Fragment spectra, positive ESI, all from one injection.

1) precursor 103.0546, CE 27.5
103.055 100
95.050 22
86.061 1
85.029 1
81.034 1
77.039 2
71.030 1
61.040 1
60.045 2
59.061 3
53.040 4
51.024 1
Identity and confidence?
Tentative composition C8H7+. The call may need more than this one scan.

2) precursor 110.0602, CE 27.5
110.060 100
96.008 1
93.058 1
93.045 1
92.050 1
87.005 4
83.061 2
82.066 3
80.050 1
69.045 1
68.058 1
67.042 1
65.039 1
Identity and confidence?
Ion C6H8NO+, likely [M+H]+ of C6H7NO; structure open.

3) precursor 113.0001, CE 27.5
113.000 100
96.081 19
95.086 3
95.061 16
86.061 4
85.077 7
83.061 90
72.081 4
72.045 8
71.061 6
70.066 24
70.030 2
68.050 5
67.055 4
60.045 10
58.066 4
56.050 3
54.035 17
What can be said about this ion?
No annotation.

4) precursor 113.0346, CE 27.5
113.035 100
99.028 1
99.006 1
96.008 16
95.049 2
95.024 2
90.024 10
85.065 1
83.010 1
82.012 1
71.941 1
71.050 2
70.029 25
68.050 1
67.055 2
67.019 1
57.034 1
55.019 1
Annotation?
Likely Uracil, O=c1cc[nH]c(=O)[nH]1 (C4H4N2O2, [M+H]+). Class: Diazines.
Structure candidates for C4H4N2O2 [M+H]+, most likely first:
  Uracil, O=c1cc[nH]c(=O)[nH]1 (0.78)
  none of these (0.22)
Peak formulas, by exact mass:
  m/z 113.035 precursor
  m/z 96.008 C4H2NO2+ loss of NH3
  m/z 95.024 C4H3N2O+ loss of H2O
  m/z 70.029 C3H4NO+ loss of HNCO

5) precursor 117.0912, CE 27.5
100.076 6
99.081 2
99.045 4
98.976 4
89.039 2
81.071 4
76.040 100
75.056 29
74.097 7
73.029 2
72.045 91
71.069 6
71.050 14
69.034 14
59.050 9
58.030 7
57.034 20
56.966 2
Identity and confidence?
Tentative composition C6H13O2+. Much of the strong signal is not assigned to this ion.

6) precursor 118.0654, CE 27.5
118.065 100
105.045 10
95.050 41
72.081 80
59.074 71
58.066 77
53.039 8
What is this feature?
Tentative composition C8H8N+. The call may need more than this one scan.

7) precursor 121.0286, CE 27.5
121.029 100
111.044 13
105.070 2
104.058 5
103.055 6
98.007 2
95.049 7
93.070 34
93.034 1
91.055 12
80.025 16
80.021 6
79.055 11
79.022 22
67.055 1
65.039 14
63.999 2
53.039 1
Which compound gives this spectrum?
The ion is C7H5O2+.

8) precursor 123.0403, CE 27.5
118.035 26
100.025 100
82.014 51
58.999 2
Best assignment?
Reads as magnesium adduct ion (MgC4H7N2O+).

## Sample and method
Species named by the depositors: Oryza sativa
Instrument: Q Exactive
Data set: Reference metabolome of Oryza sativa, several tissues, redundant spectra removed
